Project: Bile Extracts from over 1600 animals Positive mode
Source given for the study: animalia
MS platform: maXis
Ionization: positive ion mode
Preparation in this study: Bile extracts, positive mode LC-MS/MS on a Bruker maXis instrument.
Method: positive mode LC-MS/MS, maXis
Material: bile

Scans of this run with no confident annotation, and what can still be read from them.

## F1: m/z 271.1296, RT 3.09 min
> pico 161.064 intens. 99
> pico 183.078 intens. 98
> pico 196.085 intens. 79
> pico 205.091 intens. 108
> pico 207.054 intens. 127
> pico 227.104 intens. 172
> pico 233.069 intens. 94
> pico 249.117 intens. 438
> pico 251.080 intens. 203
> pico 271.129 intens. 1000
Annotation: Probably not a sample metabolite as such: calcium adduct ion, CaC9H24N2O3Na+.

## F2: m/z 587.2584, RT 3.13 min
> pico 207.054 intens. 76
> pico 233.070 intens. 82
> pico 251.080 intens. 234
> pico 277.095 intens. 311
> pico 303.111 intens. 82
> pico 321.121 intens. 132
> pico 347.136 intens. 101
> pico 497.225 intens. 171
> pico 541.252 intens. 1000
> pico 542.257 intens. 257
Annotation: Precursor loses CH2O2 to 541.252. Tentative formulas, best first: C30H39N2O10+ (score 0.38, explains 100%).

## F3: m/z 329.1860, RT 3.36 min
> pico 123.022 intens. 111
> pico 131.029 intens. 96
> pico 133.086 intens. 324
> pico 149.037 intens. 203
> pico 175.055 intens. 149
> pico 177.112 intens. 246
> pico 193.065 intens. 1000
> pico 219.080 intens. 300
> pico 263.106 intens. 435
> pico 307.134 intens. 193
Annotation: Tentative composition C19H25N2O3+. A better scan would help confirm this. Much of the strong signal is not assigned to this ion.

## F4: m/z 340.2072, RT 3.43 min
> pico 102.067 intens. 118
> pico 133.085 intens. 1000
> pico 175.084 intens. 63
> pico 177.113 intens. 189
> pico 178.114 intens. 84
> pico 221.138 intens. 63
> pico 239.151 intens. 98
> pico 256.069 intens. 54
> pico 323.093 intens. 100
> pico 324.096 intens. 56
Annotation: No annotation.

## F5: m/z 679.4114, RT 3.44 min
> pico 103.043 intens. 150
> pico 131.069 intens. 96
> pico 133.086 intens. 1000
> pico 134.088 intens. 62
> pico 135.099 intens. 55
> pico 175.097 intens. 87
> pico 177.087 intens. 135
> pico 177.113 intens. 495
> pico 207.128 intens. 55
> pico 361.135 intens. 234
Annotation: [M+H]+ of C30H62O16, probably HO-PEG15-OH, OCCOCCOCCOCCOCCOCCOCCOCCOCCOCCOCCOCCOCCOCCOCCO. Likely class: Organooxygen compounds.
Chance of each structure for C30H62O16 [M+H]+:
HO-PEG15-OH, OCCOCCOCCOCCOCCOCCOCCOCCOCCOCCOCCOCCOCCOCCOCCO, p=0.85
not listed, p=0.15
Peak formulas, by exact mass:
m/z 361.135 C12H25O12+
m/z 175.097 C8H15O4+
m/z 133.086 C6H13O3+ (*CCOCCOCCO)
m/z 131.069 C6H11O3+

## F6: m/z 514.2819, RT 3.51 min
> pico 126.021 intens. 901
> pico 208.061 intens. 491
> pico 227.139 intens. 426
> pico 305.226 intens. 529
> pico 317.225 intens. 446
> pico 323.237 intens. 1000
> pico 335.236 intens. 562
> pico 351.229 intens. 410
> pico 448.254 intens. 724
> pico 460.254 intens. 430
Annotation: The ion is C26H44NO7S+. Likely class: Steroids and steroid derivatives. A better scan would help confirm this.
Chance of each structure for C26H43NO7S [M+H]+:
CC(CCC(=O)NCCS(=O)(=O)O)C1CCC2C3C(=CC(O)C12C)C1(C)CCC(O)CC1CC3O, p=0.24
CC(CCC(=O)NCCS(=O)(=O)O)C1CCC23C4C(CC(O)C12C)C1(C)CCC(O)CC1CC43O, p=0.05
not listed, p=0.71
Peak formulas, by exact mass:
m/z 460.254 C26H38NO4S+ loss of 3 H2O
m/z 351.229 C24H31O2+ loss of C2H13NO5S
m/z 317.225 C24H29+ loss of C2H15NO7S
m/z 126.021 C2H8NO3S+

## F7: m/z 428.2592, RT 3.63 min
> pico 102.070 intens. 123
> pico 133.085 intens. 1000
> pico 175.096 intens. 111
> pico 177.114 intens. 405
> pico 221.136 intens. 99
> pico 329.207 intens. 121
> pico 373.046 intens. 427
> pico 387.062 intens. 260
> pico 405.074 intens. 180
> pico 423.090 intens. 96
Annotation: Not annotated.

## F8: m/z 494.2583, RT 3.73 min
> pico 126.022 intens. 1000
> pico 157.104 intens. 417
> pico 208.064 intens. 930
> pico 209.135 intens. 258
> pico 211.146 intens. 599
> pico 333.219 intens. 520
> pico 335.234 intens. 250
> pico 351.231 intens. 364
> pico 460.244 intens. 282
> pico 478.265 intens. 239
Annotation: Tentative composition C26H40NO6S+. Likely class: Steroids and steroid derivatives.
Peak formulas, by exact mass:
m/z 335.234 C24H31O+ loss of C2H9NO5S
m/z 333.219 C24H29O+ loss of C2H11NO5S
m/z 211.146 C16H19+
m/z 209.135 C13H21S+
m/z 208.064 C7H14NO4S+
m/z 157.104 C9H17S+
m/z 126.022 C2H8NO3S+

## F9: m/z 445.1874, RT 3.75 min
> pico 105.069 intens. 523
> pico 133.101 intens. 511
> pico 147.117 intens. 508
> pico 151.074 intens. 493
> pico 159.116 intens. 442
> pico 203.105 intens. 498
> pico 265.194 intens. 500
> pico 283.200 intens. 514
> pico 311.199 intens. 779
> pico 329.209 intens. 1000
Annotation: Fragments with one fitting formula: 159.116 C12H15+, 147.117 C11H15+, 133.101 C10H13+.

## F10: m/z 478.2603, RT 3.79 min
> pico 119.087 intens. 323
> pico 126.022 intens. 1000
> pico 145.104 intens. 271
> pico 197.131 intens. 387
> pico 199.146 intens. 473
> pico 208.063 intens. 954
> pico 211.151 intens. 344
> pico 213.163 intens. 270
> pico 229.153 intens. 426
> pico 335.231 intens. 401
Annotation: Tentative composition C26H40NO5S+.
Peak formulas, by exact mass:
m/z 213.163 C16H21+
m/z 211.151 C13H23S+
m/z 208.063 C7H14NO4S+
m/z 199.146 C15H19+
m/z 197.131 C15H17+
m/z 145.104 C8H17S+
m/z 126.022 C2H8NO3S+
m/z 119.087 C6H15S+

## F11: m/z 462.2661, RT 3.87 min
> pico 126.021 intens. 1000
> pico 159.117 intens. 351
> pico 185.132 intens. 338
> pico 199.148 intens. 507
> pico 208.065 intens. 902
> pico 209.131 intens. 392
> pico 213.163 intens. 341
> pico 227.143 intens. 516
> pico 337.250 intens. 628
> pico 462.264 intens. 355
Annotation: Tentative composition C26H40NO4S+.
Peak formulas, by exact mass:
m/z 462.264 C26H40NO4S+ (precursor)
m/z 337.250 C24H33O+ loss of C2H7NO3S
m/z 227.143 C16H19O+
m/z 213.163 C16H21+
m/z 209.131 C16H17+
m/z 208.065 C7H14NO4S+
m/z 199.148 C15H19+
m/z 185.132 C14H17+
m/z 159.117 C12H15+
m/z 126.021 C2H8NO3S+

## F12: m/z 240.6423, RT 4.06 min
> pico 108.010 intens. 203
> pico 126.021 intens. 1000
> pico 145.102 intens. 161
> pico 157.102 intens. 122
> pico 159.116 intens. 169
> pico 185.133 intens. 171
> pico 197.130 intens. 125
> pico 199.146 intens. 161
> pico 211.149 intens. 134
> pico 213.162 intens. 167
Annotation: Not annotated.

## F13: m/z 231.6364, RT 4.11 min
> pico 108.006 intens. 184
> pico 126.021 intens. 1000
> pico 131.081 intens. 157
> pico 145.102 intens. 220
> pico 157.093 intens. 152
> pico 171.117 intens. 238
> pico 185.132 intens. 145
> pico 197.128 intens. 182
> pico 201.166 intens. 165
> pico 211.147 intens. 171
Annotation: Unassigned.

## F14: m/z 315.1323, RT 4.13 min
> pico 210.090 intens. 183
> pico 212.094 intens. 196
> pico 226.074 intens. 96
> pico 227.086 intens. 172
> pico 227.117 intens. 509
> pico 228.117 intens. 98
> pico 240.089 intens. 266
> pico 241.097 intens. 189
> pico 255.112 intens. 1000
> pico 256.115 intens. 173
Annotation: Ion C17H19N2O4+, likely [M+H]+ of C17H18N2O4; structure open.
Peak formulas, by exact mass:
m/z 255.112 C15H15N2O2+ loss of C2H4O2
m/z 241.097 C14H13N2O2+ loss of C3H6O2
m/z 227.117 C14H15N2O+ loss of C3H4O3
m/z 210.090 C14H12NO+ loss of C3H7NO3

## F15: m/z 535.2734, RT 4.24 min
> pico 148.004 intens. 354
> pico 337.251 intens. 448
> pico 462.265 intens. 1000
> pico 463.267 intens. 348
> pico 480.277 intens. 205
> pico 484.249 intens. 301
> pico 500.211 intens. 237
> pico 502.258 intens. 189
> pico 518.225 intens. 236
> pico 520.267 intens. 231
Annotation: Tentative composition C27H44NaO7S+. Another ion of the same compound would help confirm this.

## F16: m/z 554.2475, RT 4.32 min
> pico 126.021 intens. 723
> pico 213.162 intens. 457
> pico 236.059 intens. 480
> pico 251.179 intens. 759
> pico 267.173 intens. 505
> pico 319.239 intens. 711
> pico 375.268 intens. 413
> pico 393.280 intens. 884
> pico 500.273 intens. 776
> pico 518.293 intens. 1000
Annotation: Not annotated.

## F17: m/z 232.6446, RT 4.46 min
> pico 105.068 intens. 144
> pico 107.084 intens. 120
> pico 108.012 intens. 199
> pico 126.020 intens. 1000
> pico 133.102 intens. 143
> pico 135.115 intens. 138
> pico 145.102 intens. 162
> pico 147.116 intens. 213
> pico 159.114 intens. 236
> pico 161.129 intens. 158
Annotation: Unknown.

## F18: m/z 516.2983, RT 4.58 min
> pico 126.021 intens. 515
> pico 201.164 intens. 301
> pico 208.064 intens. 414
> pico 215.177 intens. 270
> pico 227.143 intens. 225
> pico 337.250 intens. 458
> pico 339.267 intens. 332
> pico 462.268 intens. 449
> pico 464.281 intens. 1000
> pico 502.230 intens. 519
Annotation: The ion is C26H46NO7S+. Likely class: Steroids and steroid derivatives.
Peak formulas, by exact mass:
m/z 462.268 C26H40NO4S+ loss of 3 H2O
m/z 339.267 C24H35O+ loss of C2H11NO6S
m/z 337.250 C24H33O+ loss of C2H13NO6S
m/z 227.143 C16H19O+
m/z 215.177 C16H23+
m/z 208.064 C7H14NO4S+
m/z 201.164 C15H21+
m/z 126.021 C2H8NO3S+

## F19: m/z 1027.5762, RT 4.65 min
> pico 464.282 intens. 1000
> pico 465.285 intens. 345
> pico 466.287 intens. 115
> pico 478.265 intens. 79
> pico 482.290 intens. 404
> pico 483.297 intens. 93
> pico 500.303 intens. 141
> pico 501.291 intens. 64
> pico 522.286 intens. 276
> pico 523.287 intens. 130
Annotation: Tentative composition C52H92NaO14S2+. Another ion of the same compound would help confirm this.

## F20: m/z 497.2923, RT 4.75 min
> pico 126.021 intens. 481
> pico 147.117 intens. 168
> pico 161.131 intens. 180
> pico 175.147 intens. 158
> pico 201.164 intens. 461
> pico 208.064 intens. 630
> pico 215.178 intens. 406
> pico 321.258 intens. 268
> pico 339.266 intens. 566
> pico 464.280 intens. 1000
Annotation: Ion C27H45O6S+, likely [M+H-2H2O]+ of C27H48O8S; structure open. Likely class: Steroids and steroid derivatives. A better scan would help confirm this.
Chance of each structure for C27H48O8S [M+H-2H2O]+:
CC(COS(=O)(=O)O)C(O)CCC(C)C1CCC2C3C(O)CC4CC(O)CCC4(C)C3CC(O)C12C, p=0.04
CC(CO)C(CCC(C)C1CCC2C3C(O)CC4CC(O)CCC4(C)C3CC(O)C12C)OS(=O)(=O)O (in silico), p=0.03
5b-Cyprinol sulfate, CC(CCCC(CO)COS(=O)(=O)O)C1CCC2C3C(O)CC4CC(O)CCC4(C)C3CC(O)C12C, p=0.03
not listed, p=0.90
Peak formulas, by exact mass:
m/z 339.266 C24H35O+ loss of C3H10O5S
m/z 321.258 C21H37S+ loss of C6H8O6
m/z 215.178 C16H23+
m/z 201.164 C15H21+
m/z 175.147 C13H19+
m/z 161.131 C12H17+
m/z 147.117 C11H15+

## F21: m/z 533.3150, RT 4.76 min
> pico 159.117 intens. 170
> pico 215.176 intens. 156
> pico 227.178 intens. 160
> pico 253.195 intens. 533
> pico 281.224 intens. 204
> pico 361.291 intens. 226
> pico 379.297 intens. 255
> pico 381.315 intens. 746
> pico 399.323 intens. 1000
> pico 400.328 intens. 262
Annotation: The ion is C27H49O8S+. Likely class: Steroids and steroid derivatives.
Peak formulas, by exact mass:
m/z 381.315 C24H45OS+ loss of C3H4O7
m/z 281.224 C21H29+
m/z 227.178 C17H23+
m/z 159.117 C12H15+

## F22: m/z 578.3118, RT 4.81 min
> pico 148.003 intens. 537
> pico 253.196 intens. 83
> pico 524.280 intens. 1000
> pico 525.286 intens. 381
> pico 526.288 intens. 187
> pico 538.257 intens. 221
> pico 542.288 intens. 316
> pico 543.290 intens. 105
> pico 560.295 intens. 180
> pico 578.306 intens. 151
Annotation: Ion C29H49NNaO7S+, likely [M+Na]+ of C29H49NO7S; structure open. Likely class: Steroids and steroid derivatives.
Chance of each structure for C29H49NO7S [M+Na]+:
CC(=CCCC(C)C1CCC2C3C(O)CC4CC(O)CCC4(C)C3CC(O)C12C)C(=O)NCCS(=O)(=O)O (in silico), p=0.14
not listed, p=0.86
Peak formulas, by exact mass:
m/z 578.306 C29H49NNaO7S+ (precursor)
m/z 560.295 C29H47NNaO6S+ loss of H2O

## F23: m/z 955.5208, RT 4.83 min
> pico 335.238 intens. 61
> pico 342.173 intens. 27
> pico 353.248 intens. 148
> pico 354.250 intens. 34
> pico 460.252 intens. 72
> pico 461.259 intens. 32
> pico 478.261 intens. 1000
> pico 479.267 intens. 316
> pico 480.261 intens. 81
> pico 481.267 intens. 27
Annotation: Tentative composition C52H79N2O10S2+. Another ion of the same compound would help confirm this.

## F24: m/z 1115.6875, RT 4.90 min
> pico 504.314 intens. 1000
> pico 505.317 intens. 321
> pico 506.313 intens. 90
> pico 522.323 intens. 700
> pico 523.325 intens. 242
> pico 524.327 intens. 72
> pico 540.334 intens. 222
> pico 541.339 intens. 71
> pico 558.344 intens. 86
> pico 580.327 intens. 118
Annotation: The ion is C58H103N2O14S2+.

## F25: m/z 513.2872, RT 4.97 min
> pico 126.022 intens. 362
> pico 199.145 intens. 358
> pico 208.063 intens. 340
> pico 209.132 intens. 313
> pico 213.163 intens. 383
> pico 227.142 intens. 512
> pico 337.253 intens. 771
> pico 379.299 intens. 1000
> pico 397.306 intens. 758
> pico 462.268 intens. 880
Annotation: The ion is C27H45O7S+. Likely class: Steroids and steroid derivatives. A better scan would help confirm this.
Peak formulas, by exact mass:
m/z 379.299 C24H43OS+ loss of C3H2O6
m/z 337.253 C21H37OS+ loss of C6H8O6
m/z 227.142 C16H19O+
m/z 213.163 C16H21+
m/z 209.132 C16H17+

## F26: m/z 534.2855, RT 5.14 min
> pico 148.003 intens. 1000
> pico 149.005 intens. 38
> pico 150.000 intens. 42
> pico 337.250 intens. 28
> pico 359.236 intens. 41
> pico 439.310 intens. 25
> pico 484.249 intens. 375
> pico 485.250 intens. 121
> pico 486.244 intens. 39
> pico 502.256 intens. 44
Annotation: Tentative composition C27H45NNaO6S+. Another ion of the same compound would help confirm this.
Peak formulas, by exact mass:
m/z 502.256 C26H41NNaO5S+ loss of CH4O

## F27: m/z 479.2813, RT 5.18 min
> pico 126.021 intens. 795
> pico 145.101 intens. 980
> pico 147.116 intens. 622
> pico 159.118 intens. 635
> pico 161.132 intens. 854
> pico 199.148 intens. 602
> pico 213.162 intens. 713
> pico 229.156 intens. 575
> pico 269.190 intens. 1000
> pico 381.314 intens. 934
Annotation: Tentative composition C27H43O5S+. A better scan would help confirm this.
Peak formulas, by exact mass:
m/z 381.314 C27H41O+ loss of H2O4S
m/z 229.156 C16H21O+
m/z 213.162 C16H21+
m/z 199.148 C15H19+
m/z 161.132 C12H17+
m/z 147.116 C11H15+
m/z 145.101 C11H13+

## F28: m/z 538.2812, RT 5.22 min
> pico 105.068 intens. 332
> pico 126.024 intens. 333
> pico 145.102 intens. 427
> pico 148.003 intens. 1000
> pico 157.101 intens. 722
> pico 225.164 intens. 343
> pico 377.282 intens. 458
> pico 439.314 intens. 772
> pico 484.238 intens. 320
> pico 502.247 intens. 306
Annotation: Ion C26H45NNaO7S+, likely [M+Na]+ of C26H45NO7S; structure open. Likely class: Steroids and steroid derivatives. A better scan would help confirm this.
Chance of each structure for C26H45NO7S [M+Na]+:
CC(CCC(=O)NCCS(=O)(=O)O)C1CCC2C3CC(O)C4CC(O)CCC4(C)C3CC(O)C12C, p=0.05
CC(CCC(=O)NCCS(=O)(=O)O)C1C(O)CC2C3C(O)CC4CC(O)CCC4(C)C3CCC21C, p=0.04
CC(CCC(=O)NCCS(=O)(=O)O)C1CCC2C3(O)CCC4CC(O)CCC4(C)C3CC(O)C12C, p=0.03
CC(CCC(=O)NCCS(=O)(=O)O)C1CCC2C3C(O)CC4CC(O)CCC4(C)C3C(O)CC12C, p=0.03
not listed, p=0.85
Peak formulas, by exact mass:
m/z 157.101 C12H13+
m/z 145.102 C11H13+

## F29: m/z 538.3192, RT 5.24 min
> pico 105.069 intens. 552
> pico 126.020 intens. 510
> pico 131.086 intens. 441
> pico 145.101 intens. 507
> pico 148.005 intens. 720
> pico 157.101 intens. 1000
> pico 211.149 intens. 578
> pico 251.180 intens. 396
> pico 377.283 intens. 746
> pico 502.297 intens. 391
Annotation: Tentative composition C29H48NO6S+. A better scan would help confirm this.
Peak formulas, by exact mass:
m/z 502.297 C29H44NO4S+ loss of 2 H2O
m/z 157.101 C12H13+
m/z 148.005 C4H6NO3S+
m/z 145.101 C11H13+
m/z 131.086 C10H11+
m/z 126.020 C2H8NO3S+
m/z 105.069 C8H9+

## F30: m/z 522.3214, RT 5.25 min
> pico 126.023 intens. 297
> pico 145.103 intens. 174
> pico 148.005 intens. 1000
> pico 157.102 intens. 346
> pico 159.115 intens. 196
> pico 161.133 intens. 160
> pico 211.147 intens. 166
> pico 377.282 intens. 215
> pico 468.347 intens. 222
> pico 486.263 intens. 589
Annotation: Ion C29H48NO5S+, likely [M+H-2H2O]+ of C29H51NO7S; structure open. Likely class: Steroids and steroid derivatives. A better scan would help confirm this.
Peak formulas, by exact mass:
m/z 211.147 C16H19+
m/z 161.133 C12H17+
m/z 159.115 C12H15+
m/z 148.005 C4H6NO3S+
m/z 145.103 C8H17S+
m/z 126.023 C2H8NO3S+

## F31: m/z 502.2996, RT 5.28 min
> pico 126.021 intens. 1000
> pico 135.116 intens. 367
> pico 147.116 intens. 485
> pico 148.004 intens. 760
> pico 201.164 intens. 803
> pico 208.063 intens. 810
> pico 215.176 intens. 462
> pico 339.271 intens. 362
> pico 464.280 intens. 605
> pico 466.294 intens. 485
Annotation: Unknown.

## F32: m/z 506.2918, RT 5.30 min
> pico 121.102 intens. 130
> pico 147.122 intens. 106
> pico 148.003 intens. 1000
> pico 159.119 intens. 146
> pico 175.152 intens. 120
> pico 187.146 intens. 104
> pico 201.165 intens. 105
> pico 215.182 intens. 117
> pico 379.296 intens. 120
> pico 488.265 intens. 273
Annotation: Tentative composition C26H45NNaO5S+.
Chance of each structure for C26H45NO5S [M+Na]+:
CC(CCC(=O)NCCS(=O)(=O)O)C1CCC2C3C(O)CC4CCCCC4(C)C3CCC12C, p=0.17
Taurolithocholic acid, CC(CCC(=O)NCCS(=O)(=O)O)C1CCC2C3CCC4CC(O)CCC4(C)C3CCC12C, p=0.06
not listed, p=0.77
Peak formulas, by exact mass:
m/z 215.182 C13H27S+
m/z 175.152 C10H23S+
m/z 159.119 C9H19S+
m/z 121.102 C9H13+

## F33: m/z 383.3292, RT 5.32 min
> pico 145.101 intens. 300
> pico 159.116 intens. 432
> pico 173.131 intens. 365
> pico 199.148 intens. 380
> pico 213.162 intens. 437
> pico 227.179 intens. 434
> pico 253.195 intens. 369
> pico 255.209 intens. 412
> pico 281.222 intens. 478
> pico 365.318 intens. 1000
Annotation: Ion C27H43O+, likely [M+H-2H2O]+ of C27H46O3; structure open. Likely class: Steroids and steroid derivatives.
Chance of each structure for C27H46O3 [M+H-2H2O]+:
CC(C)=CCCC(C)C1CCC2C3C(O)CC4CC(O)CCC4(C)C3CC(O)C12C, p=0.11
not listed, p=0.89
Peak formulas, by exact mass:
m/z 365.318 C27H41+ loss of H2O
m/z 255.209 C19H27+ loss of C8H16O
m/z 253.195 C19H25+ loss of C8H18O
m/z 227.179 C17H23+ loss of C10H20O
m/z 213.162 C16H21+ loss of C11H22O
m/z 199.148 C15H19+ loss of C12H24O
m/z 173.131 C13H17+
m/z 159.116 C12H15+
m/z 145.101 C11H13+

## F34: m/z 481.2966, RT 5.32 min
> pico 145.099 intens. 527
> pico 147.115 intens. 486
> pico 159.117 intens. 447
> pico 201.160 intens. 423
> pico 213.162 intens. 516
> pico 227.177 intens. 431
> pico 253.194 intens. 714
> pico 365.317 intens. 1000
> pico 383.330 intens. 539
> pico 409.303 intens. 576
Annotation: Ion C27H45O5S+, likely [M+H-2H2O]+ of C27H48O7S; structure open. Likely class: Steroids and steroid derivatives.
Peak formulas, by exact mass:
m/z 383.330 C27H43O+ loss of H2O4S
m/z 253.194 C19H25+
m/z 227.177 C17H23+
m/z 213.162 C16H21+
m/z 159.117 C12H15+
m/z 147.115 C11H15+
m/z 145.099 C11H13+
